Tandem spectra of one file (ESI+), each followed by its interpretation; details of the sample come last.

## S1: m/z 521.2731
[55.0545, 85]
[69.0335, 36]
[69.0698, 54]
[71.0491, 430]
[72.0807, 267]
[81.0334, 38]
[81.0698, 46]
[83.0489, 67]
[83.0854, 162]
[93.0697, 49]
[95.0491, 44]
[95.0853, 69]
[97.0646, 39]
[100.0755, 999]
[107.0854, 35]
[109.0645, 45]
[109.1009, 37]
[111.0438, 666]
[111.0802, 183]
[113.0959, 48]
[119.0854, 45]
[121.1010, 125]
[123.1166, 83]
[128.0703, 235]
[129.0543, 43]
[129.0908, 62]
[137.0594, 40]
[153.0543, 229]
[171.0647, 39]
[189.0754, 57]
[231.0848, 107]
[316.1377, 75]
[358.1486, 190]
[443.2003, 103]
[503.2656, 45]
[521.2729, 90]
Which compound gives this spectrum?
Low-mass fragments fit 153.0543 C8H9O3+, 129.0908 C7H13O2+, 128.0703 C6H10NO2+, 123.1166 C9H15+, 111.0802 C7H11O+, 111.0438 C6H7O2+, 100.0755 C5H10NO+, 95.0853 C7H11+, 83.0854 C6H11+, 83.0489 C5H7O+, 72.0807 C4H10N+, 71.0491 C4H7O+, 69.0698 C5H9+, 55.0545 C4H7+. Retention 4.0 min.

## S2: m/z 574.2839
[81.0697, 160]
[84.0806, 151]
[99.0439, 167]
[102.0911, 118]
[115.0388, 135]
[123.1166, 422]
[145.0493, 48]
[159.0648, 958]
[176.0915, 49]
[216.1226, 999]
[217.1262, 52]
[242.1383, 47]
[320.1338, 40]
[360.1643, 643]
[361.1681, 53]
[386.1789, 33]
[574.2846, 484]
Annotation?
Ion formula probably C27H44NO12+. Confidence 0.78. Retention 4.0 min.
Fragment ions: 81.0697 = C6H9+; 84.0806 = C5H10N+; 99.0439 = C5H7O2+; 102.0911 = C5H12NO+; 115.0388 = C5H7O3+; 123.1166 = C9H15+; 145.0493 = C6H9O4+; 159.0648 = C7H11O4+; 176.0915 = C7H14NO4+; 216.1226 = C10H18NO4+; 242.1383 = C12H20NO4+; 360.1643 = C16H26NO8+; 574.2846 = precursor

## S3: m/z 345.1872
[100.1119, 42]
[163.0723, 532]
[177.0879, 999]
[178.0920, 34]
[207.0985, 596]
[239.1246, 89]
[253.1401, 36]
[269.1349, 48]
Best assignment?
Ion formula probably C15H30NaO7+. Another ion of the same compound would help confirm this. Confidence 0.79. Retention 3.8 min.
Fragment ions: 239.1246 = C11H20NaO4+; 269.1349 = C12H22NaO5+

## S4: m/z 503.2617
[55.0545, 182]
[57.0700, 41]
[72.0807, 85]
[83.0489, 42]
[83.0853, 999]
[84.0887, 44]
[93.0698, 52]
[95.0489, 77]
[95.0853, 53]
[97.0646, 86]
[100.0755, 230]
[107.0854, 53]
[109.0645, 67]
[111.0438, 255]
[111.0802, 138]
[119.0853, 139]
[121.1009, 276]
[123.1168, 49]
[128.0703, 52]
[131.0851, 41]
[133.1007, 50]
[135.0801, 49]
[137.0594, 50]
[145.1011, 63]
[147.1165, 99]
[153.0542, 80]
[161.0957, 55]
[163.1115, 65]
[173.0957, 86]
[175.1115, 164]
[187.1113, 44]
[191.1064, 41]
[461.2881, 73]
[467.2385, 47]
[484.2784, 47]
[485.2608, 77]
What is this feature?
Ion formula probably C26H40NaO8+. A better scan would help confirm this. Confidence 0.77. Retention 4.0 min.
Fragment ions: 55.0545 = C4H7+; 57.0700 = C4H9+; 83.0489 = C5H7O+; 83.0853 = C6H11+; 93.0698 = C7H9+; 95.0489 = C6H7O+; 95.0853 = C7H11+; 97.0646 = C6H9O+; 107.0854 = C8H11+; 109.0645 = C7H9O+; 111.0438 = C6H7O2+; 111.0802 = C7H11O+; 119.0853 = C9H11+; 123.1168 = C9H15+; 131.0851 = C10H11+; 135.0801 = C9H11O+; 137.0594 = C8H9O2+; 145.1011 = C11H13+; 147.1165 = C11H15+; 153.0542 = C8H9O3+; 161.0957 = C11H13O+; 163.1115 = C11H15O+; 173.0957 = C12H13O+; 175.1115 = C12H15O+; 187.1113 = C13H15O+; 191.1064 = C12H15O2+

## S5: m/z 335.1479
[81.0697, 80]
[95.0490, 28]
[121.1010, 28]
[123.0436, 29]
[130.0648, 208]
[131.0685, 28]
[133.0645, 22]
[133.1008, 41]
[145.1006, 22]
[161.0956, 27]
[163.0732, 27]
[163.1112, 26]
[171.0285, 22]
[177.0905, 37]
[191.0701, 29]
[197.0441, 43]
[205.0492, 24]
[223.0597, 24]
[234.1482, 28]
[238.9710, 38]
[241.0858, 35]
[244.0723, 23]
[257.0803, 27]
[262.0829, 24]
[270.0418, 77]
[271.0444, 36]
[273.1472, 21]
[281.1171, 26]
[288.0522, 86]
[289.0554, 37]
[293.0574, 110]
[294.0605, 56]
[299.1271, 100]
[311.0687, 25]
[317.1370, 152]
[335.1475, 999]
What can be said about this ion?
C18H23O6+; most likely C18H22O6 as [M+H]+. No structure assigned. A better scan would help confirm this. Confidence 0.77. Retention 4.0 min.
Fragment ions: 81.0697 = C6H9+; 95.0490 = C6H7O+; 123.0436 = C7H7O2+; 133.0645 = C9H9O+; 145.1006 = C11H13+; 161.0956 = C11H13O+; 163.1112 = C11H15O+; 171.0285 = C7H7O5+; 177.0905 = C11H13O2+; 191.0701 = C11H11O3+; 197.0441 = C9H9O5+; 205.0492 = C11H9O4+; 223.0597 = C11H11O5+; 241.0858 = C15H13O3+; 244.0723 = C14H12O4+•; 257.0803 = C15H13O4+; 262.0829 = C14H14O5+•; 273.1472 = C17H21O3+; 281.1171 = C18H17O3+; 299.1271 = C18H19O4+; 317.1370 = C18H21O5+; 335.1475 = precursor

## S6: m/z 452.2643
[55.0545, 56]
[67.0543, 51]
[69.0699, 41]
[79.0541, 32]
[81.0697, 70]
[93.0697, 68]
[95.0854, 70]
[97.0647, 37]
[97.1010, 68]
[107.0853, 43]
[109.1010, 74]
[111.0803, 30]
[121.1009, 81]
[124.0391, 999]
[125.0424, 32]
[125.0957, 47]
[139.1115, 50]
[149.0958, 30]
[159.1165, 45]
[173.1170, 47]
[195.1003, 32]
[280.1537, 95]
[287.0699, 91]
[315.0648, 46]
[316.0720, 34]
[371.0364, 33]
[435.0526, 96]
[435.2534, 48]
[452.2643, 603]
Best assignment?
Low-mass fragments fit 139.1115 C9H15O+, 124.0391 C6H6NO2+, 109.1010 C8H13+, 97.1010 C7H13+, 95.0854 C7H11+, 93.0697 C7H9+, 81.0697 C6H9+, 67.0543 C5H7+, 55.0545 C4H7+. Retention 3.9 min.

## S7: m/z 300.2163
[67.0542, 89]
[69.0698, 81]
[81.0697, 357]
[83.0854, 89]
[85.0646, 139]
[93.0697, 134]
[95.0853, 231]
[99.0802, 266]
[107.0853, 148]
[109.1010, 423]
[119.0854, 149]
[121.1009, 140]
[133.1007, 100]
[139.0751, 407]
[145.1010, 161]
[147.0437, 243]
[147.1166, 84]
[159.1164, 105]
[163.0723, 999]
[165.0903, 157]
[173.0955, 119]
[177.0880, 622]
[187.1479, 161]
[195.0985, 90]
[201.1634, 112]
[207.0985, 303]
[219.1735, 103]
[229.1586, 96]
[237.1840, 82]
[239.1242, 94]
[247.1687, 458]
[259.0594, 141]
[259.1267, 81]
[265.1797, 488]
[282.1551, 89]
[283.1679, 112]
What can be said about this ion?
C16H30NO4+; most likely C16H26O4 as [M+NH4]+. No structure assigned. Confidence 0.96. Retention 4.0 min.
Fragment ions: 67.0542 = C5H7+; 69.0698 = C5H9+; 81.0697 = C6H9+; 83.0854 = C6H11+; 85.0646 = C5H9O+; 93.0697 = C7H9+; 95.0853 = C7H11+; 99.0802 = C6H11O+; 107.0853 = C8H11+; 109.1010 = C8H13+; 119.0854 = C9H11+; 139.0751 = C8H11O2+; 145.1010 = C11H13+; 147.0437 = C9H7O2+; 147.1166 = C11H15+; 159.1164 = C12H15+; 165.0903 = C10H13O2+; 187.1479 = C14H19+; 201.1634 = C15H21+; 219.1735 = C15H23O+; 229.1586 = C16H21O+; 237.1840 = C15H25O2+; 247.1687 = C16H23O2+; 265.1797 = C16H25O3+

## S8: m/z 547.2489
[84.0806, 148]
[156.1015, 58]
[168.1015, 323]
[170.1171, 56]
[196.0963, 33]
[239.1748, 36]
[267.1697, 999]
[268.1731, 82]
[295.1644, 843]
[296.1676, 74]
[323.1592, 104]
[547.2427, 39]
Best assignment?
Tentative formulas, best first: C24H39N2O12+ (88% of fragment height). The first would be C24H38N2O12 as [M+H]+. Assuming C24H39N2O12+: fragments: 323.1592 C16H23N2O5+, 295.1644 C15H23N2O4+, 267.1697 C14H23N2O3+, 170.1171 C9H16NO2+, 168.1015 C9H14NO2+, 156.1015 C8H14NO2+, 84.0806 C5H10N+. Retention 3.9 min.

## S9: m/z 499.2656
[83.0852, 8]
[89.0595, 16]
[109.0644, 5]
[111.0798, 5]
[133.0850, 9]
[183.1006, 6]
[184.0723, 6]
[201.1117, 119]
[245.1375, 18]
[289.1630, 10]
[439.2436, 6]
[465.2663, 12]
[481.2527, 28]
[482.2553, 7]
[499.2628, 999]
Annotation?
C27H40NaO7+; most likely C27H40O7 as [M+Na]+. No structure assigned. Another ion of the same compound would help confirm this. Confidence 0.74. Retention 3.9 min.
Fragment ions: 83.0852 = C6H11+; 109.0644 = C7H9O+; 111.0798 = C7H11O+; 183.1006 = C10H15O3+; 201.1117 = C10H17O4+; 245.1375 = C12H21O5+; 289.1630 = C14H25O6+; 439.2436 = C25H36NaO5+; 499.2628 = precursor

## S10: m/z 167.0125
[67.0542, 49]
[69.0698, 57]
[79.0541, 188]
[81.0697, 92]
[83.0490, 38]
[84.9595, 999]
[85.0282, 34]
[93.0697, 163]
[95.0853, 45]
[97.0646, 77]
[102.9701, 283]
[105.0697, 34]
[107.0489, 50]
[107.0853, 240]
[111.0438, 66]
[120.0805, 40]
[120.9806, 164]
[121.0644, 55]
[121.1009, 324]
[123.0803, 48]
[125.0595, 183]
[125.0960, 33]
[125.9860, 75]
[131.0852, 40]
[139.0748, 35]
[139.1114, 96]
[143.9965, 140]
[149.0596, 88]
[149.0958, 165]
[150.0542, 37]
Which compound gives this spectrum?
Probably not a sample metabolite as such: calcium adduct ion, CaC5H7N2O2+. A better scan would help confirm this. Confidence 0.74. Retention 3.9 min.

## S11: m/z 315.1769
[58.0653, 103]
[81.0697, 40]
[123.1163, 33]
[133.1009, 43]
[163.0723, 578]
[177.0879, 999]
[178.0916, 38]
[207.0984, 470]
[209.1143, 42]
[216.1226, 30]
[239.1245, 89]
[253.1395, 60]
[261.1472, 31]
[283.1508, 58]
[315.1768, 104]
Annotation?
Low-mass fragments fit 58.0653 C3H8N+. Retention 4.0 min.

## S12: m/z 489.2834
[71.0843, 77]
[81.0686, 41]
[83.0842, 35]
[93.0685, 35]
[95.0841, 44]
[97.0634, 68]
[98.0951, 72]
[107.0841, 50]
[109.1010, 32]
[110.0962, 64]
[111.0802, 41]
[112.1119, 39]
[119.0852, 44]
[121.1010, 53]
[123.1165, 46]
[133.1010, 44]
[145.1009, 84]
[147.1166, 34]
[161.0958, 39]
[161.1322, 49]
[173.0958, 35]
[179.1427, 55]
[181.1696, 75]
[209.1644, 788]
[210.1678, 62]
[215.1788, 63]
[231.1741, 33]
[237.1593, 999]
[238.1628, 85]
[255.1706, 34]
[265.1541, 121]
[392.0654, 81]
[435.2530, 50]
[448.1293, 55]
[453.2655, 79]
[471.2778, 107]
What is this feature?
Ion formula probably C28H41O7+. A better scan would help confirm this. Much of the strong signal is not assigned to this ion. Retention 3.9 min.

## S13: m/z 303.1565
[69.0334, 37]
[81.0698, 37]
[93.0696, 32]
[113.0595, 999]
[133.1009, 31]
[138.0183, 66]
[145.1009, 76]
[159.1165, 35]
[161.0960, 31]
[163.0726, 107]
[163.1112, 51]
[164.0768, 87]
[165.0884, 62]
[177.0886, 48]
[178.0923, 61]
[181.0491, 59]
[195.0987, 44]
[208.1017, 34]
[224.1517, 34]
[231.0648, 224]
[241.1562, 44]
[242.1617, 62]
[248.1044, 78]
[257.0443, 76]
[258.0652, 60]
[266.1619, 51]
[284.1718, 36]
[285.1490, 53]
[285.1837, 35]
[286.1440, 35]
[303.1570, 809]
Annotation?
[M+Na]+ of C16H24O4; best candidate, uncertain: CC1CCCC=CC2CC(O)CC2C(O)C=CC(=O)O1. Confidence 0.66. Retention 3.8 min.
Fragment ions: 113.0595 = C6H9O2+; 145.1009 = C11H13+; 163.0726 = C8H12NaO2+; 163.1112 = C11H15O+; 165.0884 = C8H14NaO2+; 177.0886 = C9H14NaO2+; 181.0491 = C9H9O4+; 195.0987 = C9H16NaO3+; 241.1562 = C15H22NaO+; 303.1570 = precursor
Possible structures for C16H24O4 [M+Na]+ (probability): 66% CC1CCCC=CC2CC(O)CC2C(O)C=CC(=O)O1; 7% CC1CCC2C(C)C(=O)OC34CC23C1CCC(C)(O)O4; 27% other

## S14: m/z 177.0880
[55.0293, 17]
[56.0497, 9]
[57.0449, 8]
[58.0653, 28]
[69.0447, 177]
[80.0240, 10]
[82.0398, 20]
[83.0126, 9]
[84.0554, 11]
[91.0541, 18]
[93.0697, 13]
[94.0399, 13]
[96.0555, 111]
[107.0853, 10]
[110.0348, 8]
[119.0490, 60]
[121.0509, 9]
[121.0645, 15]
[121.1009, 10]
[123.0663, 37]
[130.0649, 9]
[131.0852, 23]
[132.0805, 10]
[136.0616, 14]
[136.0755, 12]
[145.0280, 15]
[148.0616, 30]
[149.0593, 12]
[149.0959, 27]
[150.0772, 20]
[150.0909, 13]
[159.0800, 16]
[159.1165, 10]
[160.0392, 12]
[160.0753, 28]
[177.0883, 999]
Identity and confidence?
Ion formula probably C7H9N6+. Confidence 0.81. Retention 3.8 min.
Fragment ions: 55.0293 = C2H3N2+; 56.0497 = C3H6N+; 57.0449 = C2H5N2+; 69.0447 = C3H5N2+; 80.0240 = C3H2N3+; 82.0398 = C3H4N3+; 84.0554 = C3H6N3+; 94.0399 = C4H4N3+; 96.0555 = C4H6N3+; 123.0663 = C5H7N4+; 136.0616 = C5H6N5+; 148.0616 = C6H6N5+; 150.0772 = C6H8N5+; 177.0883 = precursor

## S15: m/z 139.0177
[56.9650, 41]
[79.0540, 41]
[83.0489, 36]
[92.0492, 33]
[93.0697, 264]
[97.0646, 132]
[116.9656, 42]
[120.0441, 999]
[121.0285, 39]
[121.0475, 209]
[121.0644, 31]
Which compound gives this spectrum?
Probably not a sample metabolite as such: calcium adduct ion, CaC4H7N2O+. A better scan would help confirm this. Confidence 0.77. Retention 4.0 min.

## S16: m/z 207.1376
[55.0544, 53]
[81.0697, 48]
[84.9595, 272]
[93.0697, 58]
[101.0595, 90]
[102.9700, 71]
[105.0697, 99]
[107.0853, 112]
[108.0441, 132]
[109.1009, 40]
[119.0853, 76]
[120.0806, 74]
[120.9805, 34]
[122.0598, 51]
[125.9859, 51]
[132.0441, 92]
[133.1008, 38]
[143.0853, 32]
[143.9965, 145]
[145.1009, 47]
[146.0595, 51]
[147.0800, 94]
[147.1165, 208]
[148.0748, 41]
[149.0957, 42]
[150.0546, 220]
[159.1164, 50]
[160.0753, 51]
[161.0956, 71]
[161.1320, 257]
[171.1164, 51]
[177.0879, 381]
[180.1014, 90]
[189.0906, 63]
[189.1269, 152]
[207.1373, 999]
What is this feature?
Precursor loses H2O to 189.1269, CH2O2 to 161.1320, C2H6O to 161.0956, C2H4O2 to 147.1165. Low-mass fragments fit 161.1320 C12H17+, 159.1164 C12H15+, 149.0957 C10H13O+, 147.1165 C11H15+, 145.1009 C11H13+, 119.0853 C9H11+, 109.1009 C8H13+, 107.0853 C8H11+, 105.0697 C8H9+, 101.0595 C5H9O2+, 93.0697 C7H9+, 81.0697 C6H9+, 55.0544 C4H7+. Retention 4.0 min.

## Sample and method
Species: Alternaria
MS platform: Q Exactive
Time: 3 weeks
Method: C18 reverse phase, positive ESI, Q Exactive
Extract: ethyl acetate
Material: fungal culture extract
Title: Chemical and Genetic Fungal Diversity
